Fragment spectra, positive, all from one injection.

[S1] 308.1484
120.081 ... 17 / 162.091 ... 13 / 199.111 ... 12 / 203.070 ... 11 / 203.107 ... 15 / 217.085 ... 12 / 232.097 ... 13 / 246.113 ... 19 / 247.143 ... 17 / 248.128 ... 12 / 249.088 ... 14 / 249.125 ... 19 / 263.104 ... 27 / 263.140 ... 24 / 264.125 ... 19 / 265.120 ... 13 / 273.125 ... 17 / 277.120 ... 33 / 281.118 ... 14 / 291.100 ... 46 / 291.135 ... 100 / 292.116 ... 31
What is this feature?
Reads as calcium adduct ion (CaC11H25N4O2Na+). Retention time: 2.1 min.

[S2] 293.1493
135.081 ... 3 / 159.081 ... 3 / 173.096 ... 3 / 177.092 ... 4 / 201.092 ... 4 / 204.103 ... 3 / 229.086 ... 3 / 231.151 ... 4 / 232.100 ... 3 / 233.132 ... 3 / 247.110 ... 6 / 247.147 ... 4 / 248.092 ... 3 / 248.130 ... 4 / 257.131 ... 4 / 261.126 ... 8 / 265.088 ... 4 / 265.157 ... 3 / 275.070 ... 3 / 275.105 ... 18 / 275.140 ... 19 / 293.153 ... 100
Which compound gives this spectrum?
Precursor loses H2O to 275.140, C2H7N to 248.092. Retention time: 2.1 min.

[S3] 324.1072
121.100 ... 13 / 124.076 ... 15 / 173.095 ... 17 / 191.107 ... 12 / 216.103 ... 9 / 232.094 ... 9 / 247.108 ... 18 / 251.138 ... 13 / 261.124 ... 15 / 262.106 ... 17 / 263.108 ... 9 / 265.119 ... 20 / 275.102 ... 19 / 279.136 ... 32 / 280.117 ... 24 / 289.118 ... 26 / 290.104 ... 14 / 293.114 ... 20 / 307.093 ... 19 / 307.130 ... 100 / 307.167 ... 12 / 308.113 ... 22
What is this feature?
Precursor loses CO2 to 280.117. Low-mass fragments fit 124.076 C7H10NO+. Retention time: 2.2 min.

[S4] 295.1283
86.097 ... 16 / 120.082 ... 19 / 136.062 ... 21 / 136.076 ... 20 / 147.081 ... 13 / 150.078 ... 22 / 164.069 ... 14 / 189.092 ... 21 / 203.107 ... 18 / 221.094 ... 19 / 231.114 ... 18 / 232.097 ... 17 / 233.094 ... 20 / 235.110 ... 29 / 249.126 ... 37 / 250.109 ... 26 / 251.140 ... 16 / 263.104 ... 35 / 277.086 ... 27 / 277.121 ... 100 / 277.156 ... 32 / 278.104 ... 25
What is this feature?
Low-mass fragments fit 136.062 C5H6N5+, 86.097 C5H12N+. Commonly read as 136.062 (protonated adenine), 86.097 (leucine or isoleucine immonium), though other structures fit. Retention time: 2.2 min.

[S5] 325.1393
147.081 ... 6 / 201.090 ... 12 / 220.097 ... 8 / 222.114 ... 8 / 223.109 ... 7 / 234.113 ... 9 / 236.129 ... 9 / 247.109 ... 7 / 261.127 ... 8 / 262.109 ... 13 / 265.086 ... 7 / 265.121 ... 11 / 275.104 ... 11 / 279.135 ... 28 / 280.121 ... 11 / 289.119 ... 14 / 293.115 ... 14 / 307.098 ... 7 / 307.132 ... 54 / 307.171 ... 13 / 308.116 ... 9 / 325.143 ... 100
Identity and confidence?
Precursor loses 2 H2O to 289.119. Retention time: 2.2 min.

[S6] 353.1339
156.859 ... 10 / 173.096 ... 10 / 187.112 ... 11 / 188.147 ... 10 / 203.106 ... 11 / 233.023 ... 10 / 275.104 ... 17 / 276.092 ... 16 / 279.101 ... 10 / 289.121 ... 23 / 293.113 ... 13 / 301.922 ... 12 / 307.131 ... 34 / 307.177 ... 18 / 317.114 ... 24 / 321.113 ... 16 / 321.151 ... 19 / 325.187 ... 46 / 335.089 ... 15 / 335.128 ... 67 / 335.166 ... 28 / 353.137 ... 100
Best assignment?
The ion is C16H21N2O7+. This scan alone may not settle the call. Retention time: 2.2 min.

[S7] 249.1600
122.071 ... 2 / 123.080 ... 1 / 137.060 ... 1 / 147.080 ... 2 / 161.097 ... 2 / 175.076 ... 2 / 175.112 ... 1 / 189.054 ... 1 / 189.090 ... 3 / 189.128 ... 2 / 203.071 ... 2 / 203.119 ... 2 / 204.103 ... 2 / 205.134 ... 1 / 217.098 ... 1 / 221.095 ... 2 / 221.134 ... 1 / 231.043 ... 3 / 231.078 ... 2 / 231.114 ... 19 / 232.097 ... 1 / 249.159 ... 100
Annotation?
Best ion formula, uncertain: C14H21N2O2+. This spectrum alone may not be enough to confirm it. Retention time: 2.3 min.

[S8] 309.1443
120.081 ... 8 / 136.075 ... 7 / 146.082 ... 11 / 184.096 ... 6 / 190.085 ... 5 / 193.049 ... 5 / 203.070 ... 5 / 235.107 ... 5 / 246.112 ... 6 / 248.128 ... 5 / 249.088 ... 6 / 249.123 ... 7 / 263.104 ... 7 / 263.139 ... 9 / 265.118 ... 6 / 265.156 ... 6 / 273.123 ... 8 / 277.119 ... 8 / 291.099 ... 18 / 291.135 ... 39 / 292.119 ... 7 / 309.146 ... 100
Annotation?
Precursor loses H2O to 291.135, 2 H2O to 273.123, CH2O2 to 263.139, C2H4O2 to 249.123. Low-mass fragments fit 136.075 C8H10NO+, 120.081 C8H10N+. Commonly read as 136.075 (tyrosine immonium), 120.081 (phenylalanine immonium), though other structures fit. Retention time: 2.3 min.

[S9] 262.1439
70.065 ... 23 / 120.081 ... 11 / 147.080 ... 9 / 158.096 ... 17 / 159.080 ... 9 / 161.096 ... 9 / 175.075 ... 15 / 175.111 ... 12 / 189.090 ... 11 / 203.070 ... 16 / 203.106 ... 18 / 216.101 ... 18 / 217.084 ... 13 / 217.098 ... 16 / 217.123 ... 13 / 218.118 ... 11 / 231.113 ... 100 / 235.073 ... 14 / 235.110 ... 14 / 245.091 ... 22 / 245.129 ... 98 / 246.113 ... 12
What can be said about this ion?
Best ion formula, uncertain: C15H20NO3+. Much of the strong signal is not assigned to this ion. Retention time: 2.4 min.

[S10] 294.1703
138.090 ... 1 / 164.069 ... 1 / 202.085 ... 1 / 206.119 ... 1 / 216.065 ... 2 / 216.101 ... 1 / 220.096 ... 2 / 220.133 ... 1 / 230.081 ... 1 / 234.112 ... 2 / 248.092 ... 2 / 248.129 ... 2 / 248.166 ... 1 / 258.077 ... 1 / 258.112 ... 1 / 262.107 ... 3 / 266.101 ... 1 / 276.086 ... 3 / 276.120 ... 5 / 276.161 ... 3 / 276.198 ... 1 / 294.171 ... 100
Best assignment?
Best ion formula, uncertain: C16H24NO4+. Retention time: 2.5 min.

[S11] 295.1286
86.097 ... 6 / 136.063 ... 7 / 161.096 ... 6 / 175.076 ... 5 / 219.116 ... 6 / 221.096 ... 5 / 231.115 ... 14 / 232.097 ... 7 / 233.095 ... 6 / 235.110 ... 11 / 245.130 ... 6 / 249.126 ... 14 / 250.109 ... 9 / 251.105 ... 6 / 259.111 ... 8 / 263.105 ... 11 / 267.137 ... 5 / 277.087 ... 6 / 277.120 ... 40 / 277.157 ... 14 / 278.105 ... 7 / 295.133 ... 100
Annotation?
Low-mass fragments fit 86.097 C5H12N+. Retention time: 2.5 min.

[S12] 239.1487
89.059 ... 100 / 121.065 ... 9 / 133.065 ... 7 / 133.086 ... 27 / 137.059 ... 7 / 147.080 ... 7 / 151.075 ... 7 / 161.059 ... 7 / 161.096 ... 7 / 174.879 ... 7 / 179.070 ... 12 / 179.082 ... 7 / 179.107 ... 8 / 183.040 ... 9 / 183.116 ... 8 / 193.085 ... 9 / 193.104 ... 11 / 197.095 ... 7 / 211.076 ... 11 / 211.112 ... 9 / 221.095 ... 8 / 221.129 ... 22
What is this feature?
Low-mass fragments fit 133.086 C6H13O3+, 89.059 C4H9O2+. Commonly read as 133.086 (polyethylene glycol unit), 89.059 (polyethylene glycol unit), though other structures fit. Ranked ion formulas (unconfirmed): C10H23O6+ 0.32. Retention time: 2.5 min.

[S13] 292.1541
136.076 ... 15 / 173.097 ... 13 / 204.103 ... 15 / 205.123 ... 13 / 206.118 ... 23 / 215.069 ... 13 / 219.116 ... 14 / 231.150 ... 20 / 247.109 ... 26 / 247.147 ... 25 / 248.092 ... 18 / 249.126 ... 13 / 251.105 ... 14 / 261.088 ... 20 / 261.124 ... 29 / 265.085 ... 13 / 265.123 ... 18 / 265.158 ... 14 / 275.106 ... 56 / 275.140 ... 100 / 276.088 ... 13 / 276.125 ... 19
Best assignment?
Reads as calcium adduct ion (CaC11H25N4ONa+). Retention time: 2.6 min.

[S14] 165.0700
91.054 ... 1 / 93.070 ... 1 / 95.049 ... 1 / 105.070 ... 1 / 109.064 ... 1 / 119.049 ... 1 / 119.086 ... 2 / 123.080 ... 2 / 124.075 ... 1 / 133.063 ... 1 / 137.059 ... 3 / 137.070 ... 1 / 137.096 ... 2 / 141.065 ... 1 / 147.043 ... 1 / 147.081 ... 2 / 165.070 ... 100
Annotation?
Unassigned. Retention time: 2.7 min.

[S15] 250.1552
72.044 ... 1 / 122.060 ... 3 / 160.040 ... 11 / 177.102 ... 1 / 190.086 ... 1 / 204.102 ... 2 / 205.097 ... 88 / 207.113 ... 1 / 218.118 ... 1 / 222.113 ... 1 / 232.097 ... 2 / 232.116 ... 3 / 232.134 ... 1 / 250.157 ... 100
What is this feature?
Precursor loses C2H7N to 205.097. Ranked ion formulas (unconfirmed): C13H20N3O2+ 0.47. Retention time: 2.7 min.

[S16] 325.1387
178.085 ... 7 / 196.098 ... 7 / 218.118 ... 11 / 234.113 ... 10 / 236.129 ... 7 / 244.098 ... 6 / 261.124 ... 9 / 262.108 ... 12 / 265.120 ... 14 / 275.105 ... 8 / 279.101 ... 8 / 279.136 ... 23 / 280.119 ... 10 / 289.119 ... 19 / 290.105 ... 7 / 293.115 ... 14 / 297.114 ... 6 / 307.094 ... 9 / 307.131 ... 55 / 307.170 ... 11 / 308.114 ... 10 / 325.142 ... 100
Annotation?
No confident match or formula. Retention time: 2.7 min.

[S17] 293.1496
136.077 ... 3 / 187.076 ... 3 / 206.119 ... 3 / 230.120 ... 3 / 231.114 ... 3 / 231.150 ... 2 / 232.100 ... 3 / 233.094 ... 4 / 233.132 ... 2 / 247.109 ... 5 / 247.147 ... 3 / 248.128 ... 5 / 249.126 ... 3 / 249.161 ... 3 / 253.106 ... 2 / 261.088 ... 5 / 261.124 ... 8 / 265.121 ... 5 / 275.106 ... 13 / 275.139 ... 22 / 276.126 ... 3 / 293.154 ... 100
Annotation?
Precursor loses H2O to 275.139, CH4O to 261.124, CH3NO to 248.128. Retention time: 2.8 min.

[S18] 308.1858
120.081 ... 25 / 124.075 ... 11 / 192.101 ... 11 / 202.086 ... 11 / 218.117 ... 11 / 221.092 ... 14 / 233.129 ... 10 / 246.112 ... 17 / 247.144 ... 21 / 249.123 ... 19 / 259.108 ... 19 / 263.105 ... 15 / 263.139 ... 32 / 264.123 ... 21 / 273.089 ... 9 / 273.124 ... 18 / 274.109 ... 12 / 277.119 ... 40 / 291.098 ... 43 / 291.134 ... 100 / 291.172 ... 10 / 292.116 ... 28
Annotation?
Likely metal adduct ion. Retention time: 2.8 min.

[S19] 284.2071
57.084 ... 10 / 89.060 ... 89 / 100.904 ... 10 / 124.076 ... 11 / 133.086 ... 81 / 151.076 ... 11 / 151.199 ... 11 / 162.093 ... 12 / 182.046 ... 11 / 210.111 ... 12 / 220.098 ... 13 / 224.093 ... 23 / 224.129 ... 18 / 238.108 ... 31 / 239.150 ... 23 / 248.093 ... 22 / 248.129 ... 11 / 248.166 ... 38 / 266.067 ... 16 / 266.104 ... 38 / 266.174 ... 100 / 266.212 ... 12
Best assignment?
The ion is C12H30NO6+. This scan alone may not settle the call. Retention time: 2.8 min.

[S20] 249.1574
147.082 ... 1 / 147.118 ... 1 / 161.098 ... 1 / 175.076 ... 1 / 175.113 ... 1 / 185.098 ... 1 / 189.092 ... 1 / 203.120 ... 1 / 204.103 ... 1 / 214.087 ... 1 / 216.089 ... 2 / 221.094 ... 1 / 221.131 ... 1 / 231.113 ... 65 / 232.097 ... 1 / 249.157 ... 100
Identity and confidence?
The ion is C12H22N2NaO2+. Another ion of the same compound would help confirm this. Retention time: 2.8 min.

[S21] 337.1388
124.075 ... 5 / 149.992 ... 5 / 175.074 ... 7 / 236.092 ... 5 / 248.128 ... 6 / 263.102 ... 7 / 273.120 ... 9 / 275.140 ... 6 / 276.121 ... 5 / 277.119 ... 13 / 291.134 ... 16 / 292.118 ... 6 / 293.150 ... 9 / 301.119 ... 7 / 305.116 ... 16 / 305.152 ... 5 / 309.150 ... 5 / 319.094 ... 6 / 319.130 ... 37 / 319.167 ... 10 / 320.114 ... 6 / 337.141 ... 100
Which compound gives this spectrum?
Best ion formula, uncertain: C16H21N2O6+. Retention time: 2.9 min.

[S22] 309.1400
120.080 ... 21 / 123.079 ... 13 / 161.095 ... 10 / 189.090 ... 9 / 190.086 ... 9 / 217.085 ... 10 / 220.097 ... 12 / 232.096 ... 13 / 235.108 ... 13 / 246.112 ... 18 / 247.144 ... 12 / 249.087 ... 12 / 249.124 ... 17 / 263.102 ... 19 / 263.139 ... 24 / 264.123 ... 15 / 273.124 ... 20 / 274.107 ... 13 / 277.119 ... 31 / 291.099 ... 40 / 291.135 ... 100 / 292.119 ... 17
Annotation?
Reads as calcium adduct ion (CaC12H29O4S+). Retention time: 2.9 min.

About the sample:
Source given for the study: environmental samples
Acquired on: Q Exactive
Preparation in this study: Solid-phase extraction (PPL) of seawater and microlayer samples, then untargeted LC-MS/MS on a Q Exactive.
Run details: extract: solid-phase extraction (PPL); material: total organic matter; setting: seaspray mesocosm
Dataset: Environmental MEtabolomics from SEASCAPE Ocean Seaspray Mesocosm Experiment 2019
